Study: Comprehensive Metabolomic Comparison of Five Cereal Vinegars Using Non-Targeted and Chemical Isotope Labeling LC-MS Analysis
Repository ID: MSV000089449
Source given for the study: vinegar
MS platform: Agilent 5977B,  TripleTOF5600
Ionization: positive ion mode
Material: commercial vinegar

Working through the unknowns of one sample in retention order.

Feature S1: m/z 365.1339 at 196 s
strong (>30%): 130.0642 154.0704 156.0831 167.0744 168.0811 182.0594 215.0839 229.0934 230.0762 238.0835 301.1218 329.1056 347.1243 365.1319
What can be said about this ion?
Losses from the precursor: H2O to 347.1243. Tentative formulas, best first: C18H22FN2O3S+ 0.21.

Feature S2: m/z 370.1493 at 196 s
strong (>30%): 132.0807 [C9H10N+] 274.1080 [C15H16NO4+ (C2H8O4 lost)] 306.1347 [C16H20NO5+ (CH2O2 + H2O lost)] 352.1369
medium (5-30%): 91.0526 103.0537 [C8H7+] 120.0821 [C8H10N+] 130.0592 166.0887 190.0831 210.0936 244.0940 [C11H16O6+•] 246.1144 [C14H16NO3+ (C3H8O5 lost)] 334.1301 [C17H20NO6+ (2 H2O lost)]
Which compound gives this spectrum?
Ion C17H24NO8+, likely [M+H]+ of C17H23NO8; structure open. Class: Carboxylic acids and derivatives. Estimated probability 0.97.
Candidates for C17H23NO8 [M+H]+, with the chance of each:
- CC(=O)OC1C(O)COC(O)(CNC(Cc2ccccc2)C(=O)O)C1O (in silico), p=5%
- CC(=O)OC1C(O)C(O)COC1(O)CNC(Cc1ccccc1)C(=O)O (in silico), p=4%
- CC(=O)OCC1OC(O)(CNC(Cc2ccccc2)C(=O)O)C(O)C1O (in silico), p=4%
- none of these, p=87%

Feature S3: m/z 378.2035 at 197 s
strong (>30%): 70.0677 169.1340 [C9H17N2O+] 197.1300 [C10H17N2O2+ (C9H11NO3 lost)] 378.2073 [C19H28N3O5+ precursor]
medium (5-30%): 72.0817 [C4H10N+] 136.0754 [C8H10NO+] 165.0551 [C9H9O3+] 182.0837 281.1522
weak (<5%): 84.0434 123.0475 130.0623 198.0419 281.1367
Identity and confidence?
Tentatively Pro-Val-Tyr, CC(C)C(NC(=O)C1CCCN1)C(=O)NC(Cc1ccc(O)cc1)C(=O)O or a related isomer (C19H27N3O5, [M+H]+). Estimated probability 0.67.
Candidates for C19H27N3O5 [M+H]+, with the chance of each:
- Pro-Val-Tyr, CC(C)C(NC(=O)C1CCCN1)C(=O)NC(Cc1ccc(O)cc1)C(=O)O, p=67%
- none of these, p=33%

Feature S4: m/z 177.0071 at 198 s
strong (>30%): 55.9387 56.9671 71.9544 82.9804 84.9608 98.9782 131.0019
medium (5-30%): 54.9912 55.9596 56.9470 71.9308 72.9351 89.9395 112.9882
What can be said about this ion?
Reads as inorganic or metal-containing ion. Estimated probability 0.80.

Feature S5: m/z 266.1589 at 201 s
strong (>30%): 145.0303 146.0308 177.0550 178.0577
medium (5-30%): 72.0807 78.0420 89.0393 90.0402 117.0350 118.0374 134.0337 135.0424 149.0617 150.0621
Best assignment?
Composition C14H21N2O3+; not identified further. What was isolated is the M+1 isotope of that ion.

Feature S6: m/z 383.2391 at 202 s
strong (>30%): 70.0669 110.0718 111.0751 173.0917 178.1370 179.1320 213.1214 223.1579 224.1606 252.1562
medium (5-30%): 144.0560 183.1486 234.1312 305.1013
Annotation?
No confident match or formula.

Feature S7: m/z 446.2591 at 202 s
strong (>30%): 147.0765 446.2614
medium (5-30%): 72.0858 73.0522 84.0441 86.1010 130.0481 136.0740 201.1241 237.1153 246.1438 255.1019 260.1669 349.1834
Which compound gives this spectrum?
Fragments with one fitting formula: 147.0765 C5H11N2O3+, 84.0441 C4H6NO+.

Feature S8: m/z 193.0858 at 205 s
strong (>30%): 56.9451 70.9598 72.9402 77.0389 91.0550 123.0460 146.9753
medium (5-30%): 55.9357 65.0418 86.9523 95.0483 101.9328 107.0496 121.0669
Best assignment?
Ion formula probably C11H13O3+. Much of the strong signal is not assigned to this ion.

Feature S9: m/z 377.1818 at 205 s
strong (>30%): 120.0819 [C8H10N+] 196.0642 [C12H8N2O+•] 215.0799 [C9H13NO5+•] 217.0975 [C12H13N2O2+ (C6H12N2O3 lost)] 245.0845 262.1072 [C14H16NO4+ (C4H9N3O lost)] 315.1279
medium (5-30%): 70.0694 116.0709 [C5H10NO2+] 125.0692 169.0779 171.0773 [C7H11N2O3+] 196.0536 [C13H8O2+•] 377.1852 [C18H25N4O5+ precursor]
Best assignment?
Ion C18H25N4O5+, likely [M+H]+ of C18H24N4O5; structure open. This scan alone may not settle the call. Estimated probability 0.88.
Candidates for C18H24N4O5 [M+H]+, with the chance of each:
- Phe-Asn-Pro, NC(=O)CC(NC(=O)C(N)Cc1ccccc1)C(=O)N1CCCC1C(=O)O, p=40%
- none of these, p=60%

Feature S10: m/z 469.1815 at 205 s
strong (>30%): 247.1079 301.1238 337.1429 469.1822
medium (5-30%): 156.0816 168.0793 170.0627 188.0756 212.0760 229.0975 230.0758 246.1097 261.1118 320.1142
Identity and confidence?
Fragments with one fitting formula: 156.0816 C11H10N+.

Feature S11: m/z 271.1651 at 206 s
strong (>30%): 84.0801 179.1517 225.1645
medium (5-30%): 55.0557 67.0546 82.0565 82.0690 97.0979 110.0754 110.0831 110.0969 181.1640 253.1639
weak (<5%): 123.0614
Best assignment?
Ion C13H23N2O4+, likely [M+H]+ of C13H22N2O4; structure open.

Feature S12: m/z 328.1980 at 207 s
strong (>30%): 156.0648 269.1479 [C11H19N5O3+•] 269.1624 [C12H21N4O3+ (C2H5NO lost)] 328.2013 [C14H26N5O4+ precursor]
medium (5-30%): 82.0708 98.0611 [C5H8NO+] 98.9856 112.0819 144.0937 [C11H12+•] 199.1117 [C12H13N3+•] 224.1310 241.1509 310.0774 311.1805
Best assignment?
Ion C14H26N5O4+, likely [M+H]+ of C14H25N5O4; structure open. Class: Carboxylic acids and derivatives. This scan alone may not settle the call. Estimated probability 0.91.

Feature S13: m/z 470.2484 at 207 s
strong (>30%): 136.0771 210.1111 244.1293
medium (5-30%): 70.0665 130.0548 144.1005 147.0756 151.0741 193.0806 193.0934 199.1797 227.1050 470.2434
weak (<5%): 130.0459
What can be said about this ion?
Fragments with one fitting formula: 147.0756 C5H11N2O3+, 136.0771 C8H10NO+.

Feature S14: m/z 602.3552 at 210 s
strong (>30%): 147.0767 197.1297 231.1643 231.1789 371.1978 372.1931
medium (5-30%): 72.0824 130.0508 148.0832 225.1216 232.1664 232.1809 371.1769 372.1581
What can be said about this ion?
Ion formula probably C27H49N6O9+. What was isolated is the M+1 isotope of that ion.

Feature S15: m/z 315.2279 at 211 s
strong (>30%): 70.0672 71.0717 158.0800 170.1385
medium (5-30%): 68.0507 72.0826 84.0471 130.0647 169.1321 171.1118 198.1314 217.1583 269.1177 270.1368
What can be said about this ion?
Fragments with one fitting formula: 68.0507 C4H6N+.

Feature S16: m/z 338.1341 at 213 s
strong (>30%): 120.0809 [C8H10N+] 136.0775 166.0843 174.0197
medium (5-30%): 84.0488 91.0562 127.0489 131.0493 [C9H7O+] 145.0592 177.0985 225.0809 274.1140 308.1727 320.1205
What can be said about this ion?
Ion C15H20N3O6+, likely [M+H]+ of C15H19N3O6; structure open. This scan alone may not settle the call. Estimated probability 0.90.
Candidates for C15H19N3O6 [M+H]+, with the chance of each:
- Gly-Asp-Phe, NCC(=O)NC(CC(=O)O)C(=O)NC(Cc1ccccc1)C(=O)O, p=9%
- Asp-Gly-Phe, NC(CC(=O)O)C(=O)NCC(=O)NC(Cc1ccccc1)C(=O)O, p=3%
- none of these, p=88%

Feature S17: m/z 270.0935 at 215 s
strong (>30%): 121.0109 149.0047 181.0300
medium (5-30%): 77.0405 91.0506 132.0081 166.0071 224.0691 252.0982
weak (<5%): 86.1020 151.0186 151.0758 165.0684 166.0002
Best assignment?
Ion formula probably C10H17NNaO6+. This ion alone may not settle the call.

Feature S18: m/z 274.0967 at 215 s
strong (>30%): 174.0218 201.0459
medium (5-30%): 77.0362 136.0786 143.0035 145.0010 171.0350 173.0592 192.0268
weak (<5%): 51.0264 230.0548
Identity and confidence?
No confident match or formula.

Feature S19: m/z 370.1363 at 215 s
strong (>30%): 178.0720 [C6H12NO5+ (C11H9N2Na lost)] 224.0769
medium (5-30%): 135.0292 [C4H7O5+] 161.0430 [C4H10NaO5+] 178.0451 206.0392 250.0656 278.0526 322.0901 324.0712 352.1250 [C17H19N3NaO4+ (H2O lost)]
weak (<5%): 232.0609 [C12H10NO4+ (C5H11N2NaO lost)] 234.0316 352.1014
Identity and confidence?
Ion formula probably C17H21N3NaO5+. This ion alone may not settle the call. Estimated probability 0.73.

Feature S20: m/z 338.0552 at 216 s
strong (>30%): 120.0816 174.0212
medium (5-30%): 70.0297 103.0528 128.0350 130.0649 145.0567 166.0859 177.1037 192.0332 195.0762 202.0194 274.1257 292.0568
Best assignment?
Fragments with one fitting formula: 130.0649 C9H8N+, 128.0350 C5H6NO3+, 120.0816 C8H10N+, 70.0297 C3H4NO+.

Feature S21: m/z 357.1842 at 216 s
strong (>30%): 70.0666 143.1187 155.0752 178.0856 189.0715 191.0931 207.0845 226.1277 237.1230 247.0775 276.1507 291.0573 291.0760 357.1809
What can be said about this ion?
Fragments with one fitting formula: 143.1187 C7H15N2O+.

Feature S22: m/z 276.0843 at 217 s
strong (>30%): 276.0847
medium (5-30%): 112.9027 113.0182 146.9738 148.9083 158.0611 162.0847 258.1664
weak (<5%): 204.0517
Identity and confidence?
Composition C12H15NNaO5+; not identified further. This ion alone may not settle the call.

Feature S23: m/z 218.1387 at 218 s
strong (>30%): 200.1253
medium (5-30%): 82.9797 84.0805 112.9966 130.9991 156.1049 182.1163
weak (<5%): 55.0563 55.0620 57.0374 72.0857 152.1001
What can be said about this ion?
Ion formula probably C10H20NO4+. The call may need more than this one scan.

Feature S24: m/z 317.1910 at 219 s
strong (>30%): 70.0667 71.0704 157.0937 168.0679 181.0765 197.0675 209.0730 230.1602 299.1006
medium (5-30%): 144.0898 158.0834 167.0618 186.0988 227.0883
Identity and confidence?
Unassigned.

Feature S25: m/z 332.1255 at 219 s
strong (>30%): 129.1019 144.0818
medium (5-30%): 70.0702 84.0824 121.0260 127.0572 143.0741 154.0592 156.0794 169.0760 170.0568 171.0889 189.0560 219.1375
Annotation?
Fragments with one fitting formula: 144.0818 C10H10N+. Tentative formulas, best first: C13H22N3O5S+ 0.19.

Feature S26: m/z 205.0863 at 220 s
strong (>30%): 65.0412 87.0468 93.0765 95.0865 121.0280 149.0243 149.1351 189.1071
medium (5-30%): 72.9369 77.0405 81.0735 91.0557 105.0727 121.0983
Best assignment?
Ion formula probably C12H13O3+. Much of the strong signal is not assigned to this ion.

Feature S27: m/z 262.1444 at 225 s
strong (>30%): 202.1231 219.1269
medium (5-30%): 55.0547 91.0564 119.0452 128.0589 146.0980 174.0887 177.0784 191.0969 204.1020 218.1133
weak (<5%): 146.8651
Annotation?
Losses from the precursor: C2H4O2 to 202.1231. Tentative formulas, best first: C15H20NO3+ 0.85. If C15H20NO3+: fragments: 204.1020 C12H14NO2+, 202.1231 C13H16NO+, 55.0547 C4H7+.

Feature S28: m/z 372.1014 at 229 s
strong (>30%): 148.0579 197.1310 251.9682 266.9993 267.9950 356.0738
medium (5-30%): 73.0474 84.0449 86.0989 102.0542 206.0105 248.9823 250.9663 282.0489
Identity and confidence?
Fragments with one fitting formula: 102.0542 C4H8NO2+, 84.0449 C4H6NO+.

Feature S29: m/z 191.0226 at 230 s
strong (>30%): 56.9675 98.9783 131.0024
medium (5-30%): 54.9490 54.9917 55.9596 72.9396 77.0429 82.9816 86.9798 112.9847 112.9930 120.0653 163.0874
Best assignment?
Reads as inorganic or metal-containing ion. Estimated probability 0.80.
